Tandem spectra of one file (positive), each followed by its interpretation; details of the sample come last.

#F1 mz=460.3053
(105.0697 : 19) <C8H9+>
(119.0854 : 14) <C9H11+>
(124.0391 : 27) <C6H6NO2+>
(138.0184 : 37) <C6H4NO3+>
(138.0547 : 26) <C7H8NO2+>
(161.1322 : 78) <C12H17+>
(168.1016 : 31) <C9H14NO2+>
(194.1173 : 16) <C11H16NO2+>
(212.0913 : 25) <C10H14NO4+>
(229.1584 : 22) <C16H21O+>
(261.1845 : 32) <C17H25O2+>
(410.2680 : 36) <C26H36NO3+ (loss of CH6O2)>
(428.2785 : 100) <C26H38NO4+ (loss of CH4O)>
(429.2820 : 16)
ID: Ion C27H42NO5+, likely [M+H]+ of C27H41NO5; structure open. (p = 0.85). It comes off at 508 s.

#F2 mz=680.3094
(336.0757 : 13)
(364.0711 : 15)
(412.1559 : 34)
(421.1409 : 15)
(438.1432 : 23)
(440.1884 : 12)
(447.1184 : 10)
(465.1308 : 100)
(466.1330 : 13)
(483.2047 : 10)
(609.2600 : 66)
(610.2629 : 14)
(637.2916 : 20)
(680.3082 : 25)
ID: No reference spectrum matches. Formula: undetermined. It comes off at 503 s.

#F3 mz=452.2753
(163.0236 : 3)
(182.1172 : 2) <C10H16NO2+>
(236.0889 : 35) <C10H15NNaO4+>
(237.0922 : 2)
(257.1872 : 4) <C16H26NaO+>
(284.2660 : 2)
(325.1641 : 2)
(354.0615 : 2)
(380.2184 : 7) <C22H31NNaO3+ (loss of C4H8O)>
(381.2248 : 3)
(408.2497 : 2) <C24H35NNaO3+ (loss of C2H4O)>
(434.2654 : 17) <C26H37NNaO3+ (loss of H2O)>
(435.2685 : 2)
(452.2760 : 100) <C26H39NNaO4+ (precursor)>
ID: [M+Na]+ of C26H39NO4; probably Antibiotic PF 1052, CCC(C)C1C(=O)C(=C(O)C2C3C(C)CC(C)CC3C=CC2C2(C)OC2C)C(=O)N1C or a near isomer. Likely class: Pyrrolidines. (p = 0.86). It comes off at 506 s.
Ranked candidates for C26H39NO4 [M+Na]+: Antibiotic PF 1052, CCC(C)C1C(=O)C(=C(O)C2C3C(C)CC(C)CC3C=CC2C2(C)OC2C)C(=O)N1C: 34% | C=C(C(C)O)C1C=CC2CC(C)CC(C)C2C1C(O)=C1C(=O)C(C(C)CC)N(C)C1=O: 4% | Trichobotrysin A, CCC(C)C1C(=O)C(=C(O)C2C3C(C)CCCC3C=C(C)C2C2(C)OC2C)C(=O)N1C: 4% | not listed: 58%

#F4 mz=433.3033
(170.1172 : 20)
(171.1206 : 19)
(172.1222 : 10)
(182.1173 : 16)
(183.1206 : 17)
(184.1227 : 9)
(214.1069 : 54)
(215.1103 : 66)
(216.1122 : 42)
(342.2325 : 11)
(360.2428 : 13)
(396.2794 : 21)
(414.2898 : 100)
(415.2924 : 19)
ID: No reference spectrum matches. Formula: undetermined. By mass alone: 170.1172 C9H16NO2+. It comes off at 512 s.

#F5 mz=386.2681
(95.0853 : 6) <C7H11+>
(170.1172 : 48) <C9H16NO2+>
(173.1321 : 31) <C13H17+>
(175.1478 : 11) <C13H19+>
(182.1171 : 7) <C10H16NO2+>
(189.1634 : 6) <C14H21+>
(191.1791 : 18) <C14H23+>
(196.0963 : 11) <C10H14NO3+>
(196.1329 : 25) <C11H18NO2+>
(199.1478 : 9) <C15H19+>
(214.1069 : 100)
(368.2574 : 61) <C24H34NO2+ (loss of H2O)>
(369.2605 : 8)
(386.2678 : 96) <C24H36NO3+ (precursor)>
ID: Ion C24H36NO3+, likely [M+H]+ of C24H35NO3; structure open. (p = 0.92). It comes off at 508 s.

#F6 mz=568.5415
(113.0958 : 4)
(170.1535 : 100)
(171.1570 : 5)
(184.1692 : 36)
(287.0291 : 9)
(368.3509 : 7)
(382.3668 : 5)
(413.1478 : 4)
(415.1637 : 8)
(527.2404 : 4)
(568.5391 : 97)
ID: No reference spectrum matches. Candidate ion formulas, none certain: C34H70N3O3+, score 0.50. The first would be C34H69N3O3 as [M+H]+. Under C34H70N3O3+: fragment formulas: 382.3668 C24H48NO2+, 368.3509 C23H46NO2+, 184.1692 C11H22NO+, 170.1535 C10H20NO+, 113.0958 C7H13O+. It comes off at 505 s.

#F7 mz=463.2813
(131.0465 : 1) <C7H8NaO+>
(214.1068 : 1)
(355.2233 : 19) <C21H32NaO3+>
(356.2266 : 3)
(396.2502 : 1)
(463.2803 : 100) <C28H40NaO4+ (precursor)>
ID: Ion C28H40NaO4+, likely [M+Na]+ of C28H40O4; structure open. (p = 0.75). It comes off at 509 s.
Ranked candidates for C28H40O4 [M+Na]+: Jiangxienone, CC(C)C(C)C=CC(C)C1CCC2C(=CC(=O)OC3(C)CCC=CC3=O)C(=O)CCC21C: 48% | not listed: 52%

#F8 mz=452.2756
(163.0235 : 2)
(236.0889 : 22) <C10H15NNaO4+>
(257.1872 : 5) <C16H26NaO+>
(380.2188 : 3) <C22H31NNaO3+ (loss of C4H8O)>
(381.2253 : 1)
(408.2513 : 1)
(434.2654 : 19) <C26H37NNaO3+ (loss of H2O)>
(435.2679 : 2)
(452.2761 : 100) <C26H39NNaO4+ (precursor)>
ID: [M+Na]+ of C26H39NO4; probably Antibiotic PF 1052, CCC(C)C1C(=O)C(=C(O)C2C3C(C)CC(C)CC3C=CC2C2(C)OC2C)C(=O)N1C or a near isomer. Likely class: Pyrrolidines. (p = 0.89). It comes off at 496 s.
Ranked candidates for C26H39NO4 [M+Na]+: Antibiotic PF 1052, CCC(C)C1C(=O)C(=C(O)C2C3C(C)CC(C)CC3C=CC2C2(C)OC2C)C(=O)N1C: 35% | C=C(C(C)O)C1C=CC2CC(C)CC(C)C2C1C(O)=C1C(=O)C(C(C)CC)N(C)C1=O: 4% | Trichobotrysin A, CCC(C)C1C(=O)C(=C(O)C2C3C(C)CCCC3C=C(C)C2C2(C)OC2C)C(=O)N1C: 4% | not listed: 57%

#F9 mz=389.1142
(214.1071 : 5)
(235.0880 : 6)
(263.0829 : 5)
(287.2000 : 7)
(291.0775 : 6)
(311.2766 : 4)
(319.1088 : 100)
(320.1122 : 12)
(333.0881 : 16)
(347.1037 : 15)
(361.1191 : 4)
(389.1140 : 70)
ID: Likely metal adduct ion. (p = 0.74). It comes off at 488 s.

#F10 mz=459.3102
(57.0701 : 11) <C4H9+>
(69.0699 : 45) <C5H9+>
(83.0854 : 17) <C6H11+>
(93.0697 : 11) <C7H9+>
(95.0854 : 11) <C7H11+>
(107.0854 : 12) <C8H11+>
(125.1323 : 12) <C9H17+>
(149.1322 : 37) <C11H17+>
(191.1063 : 18) <C12H15O2+>
(214.1070 : 12)
(219.2103 : 11) <C16H27+>
(315.2311 : 100) <C21H31O2+>
(316.2342 : 13)
(459.3063 : 35) <C28H43O5+ (precursor)>
ID: [M+H]+ of C28H42O5; a weak lead is Chaxine B, CC(C)C(C)C=CC(C)C1CCC2C(=CC(=O)OC3(C)CCC(O)CC3=O)C(=O)CCC21C or something close to it. Likely class: Prenol lipids. (p = 0.50). It comes off at 485 s.
Ranked candidates for C28H42O5 [M+H]+: Chaxine B, CC(C)C(C)C=CC(C)C1CCC2C(=CC(=O)OC3(C)CCC(O)CC3=O)C(=O)CCC21C: 41% | CC(C)C(C)C=CC(C)C1CCC2C(=CC(=O)OC3CCC(C)(O)C(=O)C3)C(=O)CCC21C: 16% | not listed: 43%

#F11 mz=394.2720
(143.0851 : 17) <C11H11+>
(155.0851 : 4) <C12H11+>
(168.1014 : 5) <C9H14NO2+>
(170.1171 : 13) <C9H16NO2+>
(182.1171 : 100) <C10H16NO2+>
(183.1201 : 6)
(196.1328 : 5) <C11H18NO2+>
(199.1476 : 5) <C15H19+>
(213.1631 : 27) <C16H21+>
(225.1630 : 18) <C17H21+>
(394.2725 : 73) <C26H36NO2+ (precursor)>
ID: Tentative composition C26H36NO2+. (p = 0.64). It comes off at 493 s.

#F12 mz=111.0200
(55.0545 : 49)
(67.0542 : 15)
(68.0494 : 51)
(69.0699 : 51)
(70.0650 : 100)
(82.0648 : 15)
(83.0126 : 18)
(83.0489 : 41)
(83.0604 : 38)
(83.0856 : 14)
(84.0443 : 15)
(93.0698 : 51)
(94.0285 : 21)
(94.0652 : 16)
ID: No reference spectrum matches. Formula: undetermined. By mass alone: 83.0126 C4H3O2+. It comes off at 494 s.

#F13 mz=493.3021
(236.0887 : 47) <C10H15NNaO4+>
(325.1638 : 4)
(380.2184 : 13) <C22H31NNaO3+>
(381.2251 : 6)
(434.2653 : 8) <C26H37NNaO3+ (loss of C2H5NO)>
(452.2757 : 100) <C26H39NNaO4+ (loss of C2H3N)>
(453.2790 : 14)
ID: Tentative composition C28H42N2NaO4+. This ion alone may not settle the call. (p = 0.78). It comes off at 501 s.

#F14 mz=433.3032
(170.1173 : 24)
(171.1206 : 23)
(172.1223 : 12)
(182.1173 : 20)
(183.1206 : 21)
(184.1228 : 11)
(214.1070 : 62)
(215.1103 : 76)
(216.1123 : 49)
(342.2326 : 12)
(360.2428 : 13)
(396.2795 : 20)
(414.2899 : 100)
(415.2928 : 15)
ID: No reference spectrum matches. Formula: undetermined. By mass alone: 170.1173 C9H16NO2+. It comes off at 502 s.

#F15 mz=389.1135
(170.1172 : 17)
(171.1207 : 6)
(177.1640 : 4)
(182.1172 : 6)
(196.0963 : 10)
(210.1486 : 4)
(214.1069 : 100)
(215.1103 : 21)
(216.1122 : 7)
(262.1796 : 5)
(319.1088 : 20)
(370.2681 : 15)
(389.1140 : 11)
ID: Likely metal adduct ion. This scan alone may not settle the call. (p = 0.71). It comes off at 501 s.

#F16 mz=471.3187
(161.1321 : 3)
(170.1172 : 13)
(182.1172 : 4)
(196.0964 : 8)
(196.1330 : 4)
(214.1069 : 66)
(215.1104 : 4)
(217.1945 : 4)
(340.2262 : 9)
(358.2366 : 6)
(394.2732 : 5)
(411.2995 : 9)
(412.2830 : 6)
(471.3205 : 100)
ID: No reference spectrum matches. Formula: undetermined. By mass alone: 170.1172 C9H16NO2+, 161.1321 C12H17+. It comes off at 495 s.

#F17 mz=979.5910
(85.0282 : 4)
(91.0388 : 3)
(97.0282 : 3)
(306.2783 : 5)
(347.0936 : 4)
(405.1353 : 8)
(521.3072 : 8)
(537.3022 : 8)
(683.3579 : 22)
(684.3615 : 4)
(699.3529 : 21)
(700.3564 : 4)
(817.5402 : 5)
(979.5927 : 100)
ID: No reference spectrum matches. Formula: undetermined. Mass differences fit C6H10O5 to 817.5402. By mass alone: 97.0282 C5H5O2+, 91.0388 C3H7O3+, 85.0282 C4H5O2+. It comes off at 507 s.

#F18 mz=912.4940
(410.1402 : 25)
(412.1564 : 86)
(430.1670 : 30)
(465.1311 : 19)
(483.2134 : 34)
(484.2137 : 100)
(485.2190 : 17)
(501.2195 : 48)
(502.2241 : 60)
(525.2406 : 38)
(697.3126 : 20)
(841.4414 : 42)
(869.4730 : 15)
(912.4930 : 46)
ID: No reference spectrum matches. Formula: undetermined. It comes off at 493 s.

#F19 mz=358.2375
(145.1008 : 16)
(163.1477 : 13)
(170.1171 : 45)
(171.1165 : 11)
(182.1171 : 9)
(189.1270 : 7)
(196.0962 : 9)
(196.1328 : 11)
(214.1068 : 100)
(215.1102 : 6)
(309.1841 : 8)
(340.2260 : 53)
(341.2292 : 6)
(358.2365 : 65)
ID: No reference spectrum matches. Formula: undetermined. Mass differences fit H2O to 340.2260. By mass alone: 171.1165 C13H15+, 170.1171 C9H16NO2+, 163.1477 C12H19+, 145.1008 C11H13+. It comes off at 505 s.

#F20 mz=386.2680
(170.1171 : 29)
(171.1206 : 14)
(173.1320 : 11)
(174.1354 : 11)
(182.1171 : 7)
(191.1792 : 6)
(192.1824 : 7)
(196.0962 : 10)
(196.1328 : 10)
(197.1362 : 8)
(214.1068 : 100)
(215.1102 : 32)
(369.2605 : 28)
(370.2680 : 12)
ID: Composition C24H36NO3+; not identified further. This scan alone may not settle the call. Some main peaks are unassigned, so the spectrum may be mixed. It comes off at 498 s.

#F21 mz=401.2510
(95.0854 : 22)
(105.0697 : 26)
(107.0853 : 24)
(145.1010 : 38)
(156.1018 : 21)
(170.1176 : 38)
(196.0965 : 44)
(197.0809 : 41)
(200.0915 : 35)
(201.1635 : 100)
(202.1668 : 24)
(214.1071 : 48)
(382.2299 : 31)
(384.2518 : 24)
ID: Tentative composition C24H34NO4+. What was isolated is the M+1 isotope of that ion. (p = 0.71). It comes off at 492 s.

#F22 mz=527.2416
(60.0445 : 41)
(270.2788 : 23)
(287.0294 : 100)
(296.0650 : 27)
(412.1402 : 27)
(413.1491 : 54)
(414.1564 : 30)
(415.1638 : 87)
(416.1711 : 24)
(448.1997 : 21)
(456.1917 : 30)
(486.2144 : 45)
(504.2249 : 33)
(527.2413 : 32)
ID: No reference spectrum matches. Formula: undetermined. By mass alone: 60.0445 C2H6NO+. It comes off at 505 s.

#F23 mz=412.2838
(143.0852 : 8) <C11H11+>
(170.1171 : 17) <C9H16NO2+>
(182.1172 : 70) <C10H16NO2+>
(196.0963 : 11) <C10H14NO3+>
(196.1328 : 7) <C11H18NO2+>
(213.1633 : 14) <C16H21+>
(214.1068 : 100)
(217.1944 : 9) <C16H25+>
(224.1639 : 8) <C13H22NO2+>
(225.1633 : 9) <C17H21+>
(231.1737 : 10) <C16H23O+>
(384.2889 : 7) <C25H38NO2+ (loss of CO)>
(394.2729 : 19) <C26H36NO2+ (loss of H2O)>
(412.2835 : 44) <C26H38NO3+ (precursor)>
ID: Composition C26H38NO3+; not identified further. Likely class: Prenol lipids. (p = 0.99). It comes off at 491 s.

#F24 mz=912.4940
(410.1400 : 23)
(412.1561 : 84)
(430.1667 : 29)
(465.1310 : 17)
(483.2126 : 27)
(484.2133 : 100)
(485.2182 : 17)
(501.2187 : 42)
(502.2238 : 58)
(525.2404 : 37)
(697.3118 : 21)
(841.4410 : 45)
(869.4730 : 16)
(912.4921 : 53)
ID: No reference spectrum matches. Formula: undetermined. It comes off at 503 s.

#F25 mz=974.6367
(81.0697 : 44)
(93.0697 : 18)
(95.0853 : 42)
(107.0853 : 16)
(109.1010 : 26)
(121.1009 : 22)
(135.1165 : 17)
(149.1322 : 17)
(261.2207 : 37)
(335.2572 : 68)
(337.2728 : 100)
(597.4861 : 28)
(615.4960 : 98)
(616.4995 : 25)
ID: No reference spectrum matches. Formula: undetermined. By mass alone: 149.1322 C11H17+, 135.1165 C10H15+, 109.1010 C8H13+, 107.0853 C8H11+, 95.0853 C7H11+, 93.0697 C7H9+, 81.0697 C6H9+. It comes off at 507 s.

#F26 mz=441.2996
(69.0698 : 46) <C5H9+>
(81.0697 : 11) <C6H9+>
(83.0854 : 16) <C6H11+>
(93.0697 : 11) <C7H9+>
(95.0854 : 13) <C7H11+>
(107.0853 : 12) <C8H11+>
(109.0646 : 26) <C7H9O+>
(125.1323 : 12) <C9H17+>
(149.1322 : 44) <C11H17+>
(191.1063 : 19) <C12H15O2+>
(219.2102 : 11) <C16H27+>
(245.1531 : 10) <C16H21O2+>
(315.2310 : 100) <C21H31O2+>
(316.2344 : 12)
ID: Ion C28H41O4+, likely [M+H]+ of C28H40O4; structure open. (p = 0.86). It comes off at 510 s.
Ranked candidates for C28H40O4 [M+H]+: Jiangxienone, CC(C)C(C)C=CC(C)C1CCC2C(=CC(=O)OC3(C)CCC=CC3=O)C(=O)CCC21C: 17% | not listed: 83%

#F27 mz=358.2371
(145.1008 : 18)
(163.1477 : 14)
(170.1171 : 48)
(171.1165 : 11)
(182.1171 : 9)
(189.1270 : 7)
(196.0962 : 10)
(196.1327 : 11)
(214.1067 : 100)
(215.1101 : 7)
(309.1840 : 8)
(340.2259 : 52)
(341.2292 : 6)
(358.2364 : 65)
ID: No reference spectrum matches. Formula: undetermined. Mass differences fit H2O to 340.2259. By mass alone: 171.1165 C13H15+, 170.1171 C9H16NO2+, 163.1477 C12H19+, 145.1008 C11H13+. It comes off at 494 s.

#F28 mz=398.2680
(143.0853 : 11) <C11H11+>
(156.1017 : 18) <C8H14NO2+>
(168.1016 : 76) <C9H14NO2+>
(182.0810 : 10) <C9H12NO3+>
(182.1172 : 12) <C10H16NO2+>
(200.0914 : 100)
(213.1634 : 16) <C16H21+>
(214.1070 : 27)
(217.1946 : 9) <C16H25+>
(225.1634 : 11) <C17H21+>
(231.1739 : 10) <C16H23O+>
(370.2733 : 11) <C24H36NO2+ (loss of CO)>
(380.2577 : 31) <C25H34NO2+ (loss of H2O)>
(398.2681 : 76) <C25H36NO3+ (precursor)>
ID: Tentative composition C25H36NO3+. (p = 0.59). It comes off at 489 s.
Ranked candidates: CC1CC(C)C2C(C=CC(C3(C)OC3C)C2C(=O)C2=C(O)C(C(C)C)N(C)C2=O)C1 as [M+H-H2O]+: 14% | CC=C(C)C1C(C)=CC2C=CCC(C)C2C1C(O)=C1C(=O)C(C(C)C)N(C)C1=O as [M+H]+ (in silico): 4% | not listed: 82%

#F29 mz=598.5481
(182.1537 : 6) <C11H20NO+>
(200.1642 : 100) <C11H22NO2+>
(201.1676 : 5)
(382.3669 : 8) <C24H48NO2+>
(598.5504 : 85) <C35H72N3O4+ (precursor)>
ID: Tentative composition C35H72N3O4+. (p = 0.50). It comes off at 500 s.

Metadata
Sample origin: Alternaria
Acquired on: Q Exactive
Preparation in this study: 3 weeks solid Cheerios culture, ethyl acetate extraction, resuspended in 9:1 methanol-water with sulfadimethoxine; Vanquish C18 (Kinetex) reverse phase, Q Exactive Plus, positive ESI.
Material: fungal culture extract
Time: 3 weeks
Extract: ethyl acetate
Method: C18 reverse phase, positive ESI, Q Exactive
Dataset: Chemical and Genetic Fungal Diversity
Keywords: LCMS, ALTERNARIA
Accession: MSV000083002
